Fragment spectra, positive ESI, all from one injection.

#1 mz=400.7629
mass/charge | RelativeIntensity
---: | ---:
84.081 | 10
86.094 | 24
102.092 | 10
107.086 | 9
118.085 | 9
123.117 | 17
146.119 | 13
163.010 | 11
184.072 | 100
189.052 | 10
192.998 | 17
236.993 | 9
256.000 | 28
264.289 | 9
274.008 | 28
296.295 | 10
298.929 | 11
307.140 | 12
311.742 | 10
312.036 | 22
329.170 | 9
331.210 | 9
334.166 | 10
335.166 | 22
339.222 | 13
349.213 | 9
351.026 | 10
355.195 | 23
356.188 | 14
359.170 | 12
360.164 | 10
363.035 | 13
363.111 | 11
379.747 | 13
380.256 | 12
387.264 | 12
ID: Small ions: 123.117 C9H15+, 84.081 C5H10N+. Observed at 13.3 min.

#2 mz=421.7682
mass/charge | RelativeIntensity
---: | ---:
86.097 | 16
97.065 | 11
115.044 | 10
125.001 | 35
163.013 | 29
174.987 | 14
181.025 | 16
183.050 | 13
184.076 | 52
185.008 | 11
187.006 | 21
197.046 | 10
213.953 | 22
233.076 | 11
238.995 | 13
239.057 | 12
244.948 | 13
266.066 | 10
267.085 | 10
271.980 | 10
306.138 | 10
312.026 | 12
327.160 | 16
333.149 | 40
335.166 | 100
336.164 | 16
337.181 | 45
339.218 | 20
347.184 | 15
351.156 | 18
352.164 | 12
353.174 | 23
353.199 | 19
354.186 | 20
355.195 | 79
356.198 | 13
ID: Small ions: 97.065 C6H9O+, 86.097 C5H12N+. Observed at 13.3 min.

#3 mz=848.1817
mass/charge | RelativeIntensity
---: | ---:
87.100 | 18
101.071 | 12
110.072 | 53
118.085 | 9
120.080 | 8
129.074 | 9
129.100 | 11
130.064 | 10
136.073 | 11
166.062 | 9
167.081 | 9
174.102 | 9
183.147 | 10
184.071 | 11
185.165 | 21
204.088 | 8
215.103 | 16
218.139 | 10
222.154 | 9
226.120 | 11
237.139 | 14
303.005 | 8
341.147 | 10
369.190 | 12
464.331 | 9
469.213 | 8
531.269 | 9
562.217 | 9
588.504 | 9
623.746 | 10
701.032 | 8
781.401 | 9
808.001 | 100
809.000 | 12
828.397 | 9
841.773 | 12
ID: Small ions: 167.081 C8H11N2O2+, 120.080 C8H10N+, 101.071 C4H9N2O+. Observed at 13.6 min.

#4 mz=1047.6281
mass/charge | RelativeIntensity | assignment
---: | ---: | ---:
123.039 | 12 | C2H7N2O4+
125.096 | 5 | C8H13O+
136.050 | 5 | 
137.059 | 15 | C8H9O2+
184.074 | 7 | 
197.080 | 6 | C10H13O4+
208.114 | 6 | 
255.120 | 18 | 
311.143 | 6 | 
350.340 | 5 | C23H44NO+
371.206 | 5 | C19H31O7+
380.170 | 5 | C19H26NO7+
381.184 | 55 | 
382.154 | 14 | C26H22O3+•
382.190 | 12 | 
382.281 | 7 | 
383.169 | 62 | C19H27O8+
383.201 | 38 | 
384.164 | 7 | C18H26NO8+
384.203 | 8 | 
385.183 | 100 | C19H29O8+
386.186 | 36 | 
387.195 | 34 | 
387.295 | 9 | 
388.260 | 5 | 
389.164 | 9 | 
557.550 | 5 | 
609.403 | 5 | 
663.443 | 5 | 
685.436 | 6 | C33H65O14+
698.469 | 6 | 
742.558 | 7 | C45H76NO7+
771.500 | 5 | 
776.552 | 7 | 
790.594 | 6 | C50H80NO6+
808.586 | 9 | C53H78NO5+
ID: Ion formula probably C56H91N2O16+. A better scan would help confirm this. Observed at 13.1 min.
Chance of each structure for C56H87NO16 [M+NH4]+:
COC1CC2CCC(C)C(O)(O2)C(=O)C(=O)N2CCCCC2C(=O)OC(C(C)CC2CCC(OC(=O)C(C)(CO)CO)C(OC)C2)CC(=O)C(C)C=C(C)C(O)C(CO)C(=O)C(C)CC(C)C=CC=CC=C1C: 0.07
COC1CC2CCC(C)C(=O)C(O)(O2)C(=O)N2CCCCC2C(=O)OC(C(C)CC2CCC(OC(=O)C(C)(CO)CO)C(OC)C2)CC(=O)C(C)C=C(C)C(O)C(OC)C(=O)C(C)CC(C)C=CC=CC=C1C: 0.07
COC1CC(CC(C)C2CC(=O)C(C)C=C(C)C(O)C(CO)C(=O)C(C)CC(C)C=CC=CC=C(C)C(CO)CC3CCC(C)C(O)(O3)C(=O)C(=O)N3CCCCC3C(=O)O2)CCC1OC(=O)C(C)(CO)CO: 0.05
Temsirolimus, COC1CC2CCC(C)C(O)(O2)C(=O)C(=O)N2CCCCC2C(=O)OC(C(C)CC2CCC(OC(=O)C(C)(CO)CO)C(OC)C2)CC(=O)C(C)=CC(C)C(O)C(OC)C(=O)C(C)CC(C)C=CC=CC=C1C: 0.04
COC1CC(CC(C)C2CC(=O)C(C)C=C(C)C(O)C(OC)C(=O)C(C)CC(C)C=CC=CC=C(C)C(OCC3COC(CO)CO3)CC3CCC(C)C(O)(O3)C(=O)C(=O)N3CCCCC3C(=O)O2)CCC1O: 0.03
not listed: 0.74

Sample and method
Organism or sample type: Homo sapiens
MS platform: maXis
Clinical group: cystic fibrosis
Material: sputum
Extract: ethyl acetate and methanol
Method: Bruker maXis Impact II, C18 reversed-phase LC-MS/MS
Title: Longitudinal CF Sputum Samples
